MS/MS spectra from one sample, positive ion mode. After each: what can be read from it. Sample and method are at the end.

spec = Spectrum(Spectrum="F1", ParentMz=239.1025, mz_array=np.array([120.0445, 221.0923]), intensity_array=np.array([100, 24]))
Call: Likely formula C11H14N2O4 ([M+H]+, ion C11H15N2O4+). Estimated probability 0.90.
Peak assignments: 120.0445 C7H6NO+; 221.0923 C11H13N2O3+

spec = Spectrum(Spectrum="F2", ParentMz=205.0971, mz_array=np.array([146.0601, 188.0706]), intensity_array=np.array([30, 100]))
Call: [M+H]+ of C11H12N2O2, probably Tryptophan, NC(Cc1c[nH]c2ccccc12)C(=O)O. Class: Indoles and derivatives. Estimated probability 0.81.
Peak assignments: 146.0601 C9H8NO+; 188.0706 C11H10NO2+
Structure candidates for C11H12N2O2 [M+H]+, most likely first: 0.81 Tryptophan, NC(Cc1c[nH]c2ccccc12)C(=O)O; 0.03 2-(1H-indol-3-ylmethylamino)acetic acid, O=C(O)CNCc1c[nH]c2ccccc12; 0.16 not listed

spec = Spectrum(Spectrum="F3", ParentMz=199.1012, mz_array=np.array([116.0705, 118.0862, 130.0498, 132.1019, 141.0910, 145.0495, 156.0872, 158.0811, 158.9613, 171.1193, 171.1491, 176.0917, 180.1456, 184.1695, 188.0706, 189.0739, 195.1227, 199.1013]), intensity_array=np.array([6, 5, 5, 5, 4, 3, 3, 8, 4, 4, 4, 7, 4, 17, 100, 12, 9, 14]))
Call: No confident formula. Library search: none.
